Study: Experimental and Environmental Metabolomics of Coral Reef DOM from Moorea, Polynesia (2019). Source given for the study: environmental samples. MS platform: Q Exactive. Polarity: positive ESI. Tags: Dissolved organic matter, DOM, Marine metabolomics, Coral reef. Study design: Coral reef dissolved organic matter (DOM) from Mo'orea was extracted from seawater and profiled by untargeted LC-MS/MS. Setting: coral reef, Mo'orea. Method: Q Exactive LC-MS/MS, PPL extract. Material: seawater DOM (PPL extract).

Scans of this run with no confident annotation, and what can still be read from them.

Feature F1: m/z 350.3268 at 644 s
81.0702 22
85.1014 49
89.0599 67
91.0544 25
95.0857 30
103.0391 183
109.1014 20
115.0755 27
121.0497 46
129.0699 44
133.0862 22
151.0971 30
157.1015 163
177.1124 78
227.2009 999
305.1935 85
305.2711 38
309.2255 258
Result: Ion formula probably C19H44NO4+. A better scan would help confirm this. Much of the strong signal is not assigned to this ion.

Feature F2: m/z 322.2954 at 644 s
83.0857 27
85.1013 484 C6H13+
89.0598 999
97.1013 33
99.1169 37
107.0704 109 C4H11O3+
117.0911 26
133.0860 250
141.1640 22
151.0967 656 C6H15O4+
165.1125 35
199.2056 23
243.2320 34
272.2457 30
305.2690 206 C17H37O4+ (NH3 lost)
Result: [M+NH4]+ of C17H36O4; a weak lead is 2-[2-(2-undecoxyethoxy)ethoxy]ethanol, CCCCCCCCCCCOCCOCCOCCO or something close to it. Likely class: Organooxygen compounds. Estimated probability 0.69.
Candidates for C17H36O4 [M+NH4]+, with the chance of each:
69% 2-[2-(2-undecoxyethoxy)ethoxy]ethanol, CCCCCCCCCCCOCCOCCOCCO
7% 2-[2-[2-(9-methyldecoxy)ethoxy]ethoxy]ethanol, CC(C)CCCCCCCCOCCOCCOCCO
24% none of these

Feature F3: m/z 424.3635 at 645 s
81.0699 22
83.0857 30
85.1013 285 C6H13+
87.0441 23
89.0598 999
97.1013 54 C7H13+
99.1168 42 C7H15+
107.0705 20
111.1170 57 C8H15+
117.0912 20
133.0860 719
149.0234 32
151.0967 62 C6H15O4+
177.1123 133
195.1227 49 C8H19O5+
212.2373 40
239.1491 435 C10H23O6+
257.2475 30
301.2736 24
366.4097 54
407.3372 426 C22H47O6+ (NH3 lost)
Result: [M+NH4]+ of C22H46O6; probably Laureth-5, CCCCCCCCCCCCOCCOCCOCCOCCOCCO or a near isomer. Likely class: Organooxygen compounds. Estimated probability 0.82.
Candidates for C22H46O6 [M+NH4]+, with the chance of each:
82% Laureth-5, CCCCCCCCCCCCOCCOCCOCCOCCOCCO
18% none of these
